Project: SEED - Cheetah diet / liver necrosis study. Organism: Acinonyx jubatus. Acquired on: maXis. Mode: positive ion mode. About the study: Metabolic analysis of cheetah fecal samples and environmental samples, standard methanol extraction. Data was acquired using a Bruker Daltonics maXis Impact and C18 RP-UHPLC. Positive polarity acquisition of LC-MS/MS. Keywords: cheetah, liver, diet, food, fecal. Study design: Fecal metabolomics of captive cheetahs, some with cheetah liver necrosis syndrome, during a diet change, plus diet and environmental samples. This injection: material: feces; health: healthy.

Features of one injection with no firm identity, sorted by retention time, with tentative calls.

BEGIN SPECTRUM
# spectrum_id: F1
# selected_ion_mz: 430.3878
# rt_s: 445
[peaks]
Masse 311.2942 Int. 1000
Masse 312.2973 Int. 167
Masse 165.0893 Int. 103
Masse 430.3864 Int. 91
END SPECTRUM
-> The ion is C25H52NO4+. This scan alone may not settle the call.
Annotated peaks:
430.3864 precursor
311.2942 C20H39O2+
165.0893 C10H13O2+

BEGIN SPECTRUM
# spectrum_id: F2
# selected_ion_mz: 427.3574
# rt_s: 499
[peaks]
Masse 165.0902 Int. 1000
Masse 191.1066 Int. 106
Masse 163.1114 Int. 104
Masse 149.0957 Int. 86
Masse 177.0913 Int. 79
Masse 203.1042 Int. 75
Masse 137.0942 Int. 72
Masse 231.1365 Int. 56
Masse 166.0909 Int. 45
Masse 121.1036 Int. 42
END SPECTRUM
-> Likely formula C29H46O2 ([M+H]+, ion C29H47O2+). Likely class: Prenol lipids.
Ranked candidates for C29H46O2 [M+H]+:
CC(C)=CCCC(C)=CCCC(C)CCCC1(C)CCc2c(C)c(O)c(C)c(C)c2O1 30%
CC(C)=CCCC(C)=CCCC(C)=CCCC(C)CCc1c(C)c(O)c(C)c(C)c1O 8%
other 62%
Annotated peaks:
231.1365 C15H19O2+
191.1066 C12H15O2+
177.0913 C11H13O2+
165.0902 C10H13O2+
163.1114 C11H15O+
149.0957 C10H13O+

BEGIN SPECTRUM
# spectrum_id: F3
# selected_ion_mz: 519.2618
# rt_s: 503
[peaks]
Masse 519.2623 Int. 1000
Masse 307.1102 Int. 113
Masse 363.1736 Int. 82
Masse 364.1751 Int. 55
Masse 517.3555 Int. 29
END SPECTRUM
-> Best ion formula, uncertain: C32H36N2NaO3+. Another ion of the same compound would help confirm this.
Annotated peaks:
519.2623 precursor
363.1736 C27H23O+
307.1102 C23H15O+
